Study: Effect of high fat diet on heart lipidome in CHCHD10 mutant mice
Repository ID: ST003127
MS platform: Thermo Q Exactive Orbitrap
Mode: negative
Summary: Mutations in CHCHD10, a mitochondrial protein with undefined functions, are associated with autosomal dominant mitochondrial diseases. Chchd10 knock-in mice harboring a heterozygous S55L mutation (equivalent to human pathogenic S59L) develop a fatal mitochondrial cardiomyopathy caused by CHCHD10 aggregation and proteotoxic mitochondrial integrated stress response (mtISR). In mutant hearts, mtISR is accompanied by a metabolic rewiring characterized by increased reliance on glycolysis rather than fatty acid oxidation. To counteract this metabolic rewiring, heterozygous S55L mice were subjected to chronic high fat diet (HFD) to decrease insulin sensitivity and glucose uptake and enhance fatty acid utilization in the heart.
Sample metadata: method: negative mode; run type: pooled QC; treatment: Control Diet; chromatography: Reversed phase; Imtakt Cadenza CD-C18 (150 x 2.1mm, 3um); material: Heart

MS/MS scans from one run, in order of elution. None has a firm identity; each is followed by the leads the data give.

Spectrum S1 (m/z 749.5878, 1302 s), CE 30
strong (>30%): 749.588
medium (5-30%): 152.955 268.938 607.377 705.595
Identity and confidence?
Tentative composition C52H77O3-.

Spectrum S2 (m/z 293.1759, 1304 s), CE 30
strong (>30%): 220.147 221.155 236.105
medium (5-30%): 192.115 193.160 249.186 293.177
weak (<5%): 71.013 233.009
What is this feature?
Likely CC(C)(C)C1=CC(O)(CCC(=O)O)C=C(C(C)(C)C)C1=O or a close isomer (C17H26O4, [M-H]-). Likely class: Prenol lipids.
Annotated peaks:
  293.177: C17H25O4- precursor
  249.186: C16H25O2- loss of CO2
  236.105: C13H16O4-•
  221.155: C14H21O2- loss of C3H4O2
  220.147: C14H20O2-•
  193.160: C13H21O-
Structure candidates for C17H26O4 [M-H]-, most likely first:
  CC(C)(C)C1=CC(O)(CCC(=O)O)C=C(C(C)(C)C)C1=O, p=46%
  not listed, p=54%

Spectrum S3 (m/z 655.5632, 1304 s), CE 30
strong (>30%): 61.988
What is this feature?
Tentative composition C38H75N2O6-. Another ion of the same compound would help confirm this.

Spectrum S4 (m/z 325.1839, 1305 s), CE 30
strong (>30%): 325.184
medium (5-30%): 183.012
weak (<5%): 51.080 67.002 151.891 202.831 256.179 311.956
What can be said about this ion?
Tentative composition C18H29O3S-.
Annotated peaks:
  325.184: C18H29O3S- precursor
  183.012: C8H7O3S-
Structure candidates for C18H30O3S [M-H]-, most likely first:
  Dodecylbenzenesulfonic acid, CCCCCCCCCCCCc1ccc(S(=O)(=O)O)cc1, p=30%
  4-dodecan-3-ylbenzenesulfonic acid, CCCCCCCCCC(CC)c1ccc(S(=O)(=O)O)cc1, p=4%
  2-dodecylbenzenesulfonic acid, CCCCCCCCCCCCc1ccccc1S(=O)(=O)O, p=3%
  not listed, p=63%

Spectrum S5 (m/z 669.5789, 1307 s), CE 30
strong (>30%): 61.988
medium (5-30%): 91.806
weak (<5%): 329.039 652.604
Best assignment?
Tentative composition C39H77N2O6-. Another ion of the same compound would help confirm this.

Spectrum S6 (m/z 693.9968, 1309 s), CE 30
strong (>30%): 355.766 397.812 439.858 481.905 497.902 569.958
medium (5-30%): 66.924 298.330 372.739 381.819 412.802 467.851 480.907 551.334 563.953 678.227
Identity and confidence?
Likely inorganic or metal-containing ion.

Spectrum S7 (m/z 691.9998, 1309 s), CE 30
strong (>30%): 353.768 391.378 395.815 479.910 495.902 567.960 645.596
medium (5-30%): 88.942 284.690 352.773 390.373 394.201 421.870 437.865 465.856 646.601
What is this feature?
Likely inorganic or metal-containing ion. The spectrum may be mixed.

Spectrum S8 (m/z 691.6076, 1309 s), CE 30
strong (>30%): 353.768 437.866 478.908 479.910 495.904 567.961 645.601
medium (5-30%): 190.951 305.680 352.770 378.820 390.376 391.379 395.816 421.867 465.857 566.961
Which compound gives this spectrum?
Composition C43H80NO5-; not identified further. The selected precursor is its M+1 isotope peak. The spectrum may be mixed.
